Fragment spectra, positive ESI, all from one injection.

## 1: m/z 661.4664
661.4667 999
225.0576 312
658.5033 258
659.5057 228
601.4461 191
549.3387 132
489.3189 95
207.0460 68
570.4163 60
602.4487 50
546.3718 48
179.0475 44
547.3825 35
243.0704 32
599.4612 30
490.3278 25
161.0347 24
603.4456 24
Ion formula probably C37H66NaO8+. Observed at 613 s.

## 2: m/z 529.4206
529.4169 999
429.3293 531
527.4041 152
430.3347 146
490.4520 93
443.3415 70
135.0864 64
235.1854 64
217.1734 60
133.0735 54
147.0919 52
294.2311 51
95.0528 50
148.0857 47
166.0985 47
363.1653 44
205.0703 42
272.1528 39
Not annotated. Observed at 628 s.

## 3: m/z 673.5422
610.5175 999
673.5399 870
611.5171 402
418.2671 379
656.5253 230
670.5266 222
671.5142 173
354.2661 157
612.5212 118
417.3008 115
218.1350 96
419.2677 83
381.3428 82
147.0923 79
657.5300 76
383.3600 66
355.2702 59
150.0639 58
Ion formula probably C42H73O6+. This scan alone may not settle the call. Observed at 630 s.

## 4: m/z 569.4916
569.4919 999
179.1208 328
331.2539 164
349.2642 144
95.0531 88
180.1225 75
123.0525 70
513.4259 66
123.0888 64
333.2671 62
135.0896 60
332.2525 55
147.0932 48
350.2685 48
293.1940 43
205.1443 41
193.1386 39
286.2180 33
No confident match or formula. Observed at 644 s.

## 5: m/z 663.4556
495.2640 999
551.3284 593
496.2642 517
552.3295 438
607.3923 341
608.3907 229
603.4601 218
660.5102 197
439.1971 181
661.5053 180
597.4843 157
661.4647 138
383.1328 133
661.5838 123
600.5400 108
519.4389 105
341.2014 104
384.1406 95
The ion is C42H64O4P+. This scan alone may not settle the call. Observed at 664 s.

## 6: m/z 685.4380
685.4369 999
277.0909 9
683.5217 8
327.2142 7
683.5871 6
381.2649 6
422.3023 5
The ion is C42H63NaO4P+. This ion alone may not settle the call. Observed at 664 s.

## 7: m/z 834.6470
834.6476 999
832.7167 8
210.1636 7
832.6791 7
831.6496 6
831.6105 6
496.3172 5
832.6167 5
Ion formula probably C47H89NNaO9+. This ion alone may not settle the call. Observed at 673 s.

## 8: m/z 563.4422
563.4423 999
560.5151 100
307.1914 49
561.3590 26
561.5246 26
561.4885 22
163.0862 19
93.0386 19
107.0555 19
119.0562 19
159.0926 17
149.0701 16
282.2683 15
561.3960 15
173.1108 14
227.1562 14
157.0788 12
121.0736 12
Unknown. Observed at 697 s.

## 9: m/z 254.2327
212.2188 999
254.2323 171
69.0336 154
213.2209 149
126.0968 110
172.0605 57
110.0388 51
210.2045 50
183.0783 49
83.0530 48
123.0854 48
Not annotated. Observed at 727 s.

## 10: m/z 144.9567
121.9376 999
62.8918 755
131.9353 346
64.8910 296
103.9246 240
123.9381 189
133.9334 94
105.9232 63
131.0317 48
Reads as inorganic or metal-containing ion. Observed at 728 s.

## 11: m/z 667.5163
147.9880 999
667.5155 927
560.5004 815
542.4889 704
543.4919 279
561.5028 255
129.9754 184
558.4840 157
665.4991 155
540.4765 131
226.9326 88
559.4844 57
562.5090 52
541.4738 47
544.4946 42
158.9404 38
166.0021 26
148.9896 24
Tentative formulas, best first: C36H73N2NaO5P+ 0.29. Observed at 732 s.

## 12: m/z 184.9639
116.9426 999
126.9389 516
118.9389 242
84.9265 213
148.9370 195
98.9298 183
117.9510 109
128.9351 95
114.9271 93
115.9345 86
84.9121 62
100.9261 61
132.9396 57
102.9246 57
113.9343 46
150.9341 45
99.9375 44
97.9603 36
Reads as inorganic or metal-containing ion. Observed at 738 s.

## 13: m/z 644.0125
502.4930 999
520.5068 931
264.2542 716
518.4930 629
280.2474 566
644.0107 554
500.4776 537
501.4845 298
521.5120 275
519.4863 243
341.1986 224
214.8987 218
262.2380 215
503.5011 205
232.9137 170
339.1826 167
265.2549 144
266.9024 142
Reads as inorganic or metal-containing ion. This scan alone may not settle the call. Observed at 742 s.

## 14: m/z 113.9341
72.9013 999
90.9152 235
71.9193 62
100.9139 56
Reads as inorganic or metal-containing ion. Observed at 750 s.

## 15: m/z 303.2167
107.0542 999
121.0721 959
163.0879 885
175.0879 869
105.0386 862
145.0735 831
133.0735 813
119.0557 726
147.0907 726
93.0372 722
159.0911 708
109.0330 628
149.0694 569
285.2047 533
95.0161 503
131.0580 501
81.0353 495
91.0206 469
Neutral losses: H2O to 285.2047. Observed at 751 s.

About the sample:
Organism or sample type: Sarcophyton glaucum
Instrument: maXis
Sample metadata: method: C18 reverse phase, ESI positive, maXis; genotype: clade D; extract: dichloromethane-methanol (1:1); material: soft coral tissue, dried; latitude and longitude as deposited: 7.54 N, 134.47 E
Title: Sarcophyton coral samples from Palau
Accession: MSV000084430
